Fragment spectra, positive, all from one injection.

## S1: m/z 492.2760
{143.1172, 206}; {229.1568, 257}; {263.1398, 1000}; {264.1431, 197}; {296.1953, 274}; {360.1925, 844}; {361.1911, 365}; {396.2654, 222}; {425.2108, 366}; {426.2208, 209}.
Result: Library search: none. No formula scored well. Observed at 4.2 min.

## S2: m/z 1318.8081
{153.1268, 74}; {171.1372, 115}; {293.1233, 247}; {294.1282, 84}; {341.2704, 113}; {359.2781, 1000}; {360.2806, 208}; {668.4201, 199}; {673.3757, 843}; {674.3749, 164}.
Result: Best ion formula, uncertain: C64H120NO26+. This ion alone may not settle the call. (p = 0.80). Observed at 7.0 min.
Peak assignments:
- 153.1268 C10H17O+
- 171.1372 C10H19O2+
- 293.1233 C12H21O8+
- 359.2781 C20H39O5+

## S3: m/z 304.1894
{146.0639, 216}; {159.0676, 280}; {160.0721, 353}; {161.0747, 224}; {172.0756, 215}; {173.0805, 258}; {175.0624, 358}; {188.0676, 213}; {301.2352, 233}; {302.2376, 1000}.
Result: Best ion formula, uncertain: C18H26NO3+. The call may need more than this one scan. Much of the strong signal is not assigned to this ion. Observed at 7.0 min.

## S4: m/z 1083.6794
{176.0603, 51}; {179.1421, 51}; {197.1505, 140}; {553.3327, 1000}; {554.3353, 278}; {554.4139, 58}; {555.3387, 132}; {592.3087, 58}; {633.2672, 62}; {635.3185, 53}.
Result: Best ion formula, uncertain: C56H100NaO18+. This ion alone may not settle the call. Much of the strong signal is not assigned to this ion. Observed at 7.9 min.

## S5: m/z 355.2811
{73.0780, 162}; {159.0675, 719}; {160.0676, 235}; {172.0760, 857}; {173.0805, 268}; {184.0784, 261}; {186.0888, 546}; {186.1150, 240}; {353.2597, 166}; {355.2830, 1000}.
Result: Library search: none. No formula scored well. Observed at 8.0 min.

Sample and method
Organism or sample type: Pseudomonas aeruginosa
MS platform: maXis
Preparation in this study: Isolates grown on Todd Hewitt agar plates, extracted and analyzed by LC-MS on a maXis qTOF.
Run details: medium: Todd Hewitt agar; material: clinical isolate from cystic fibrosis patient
Study: CF Strains Todd Hewitt Agar
Keywords: Cystic fibrosis, bacterial isolates
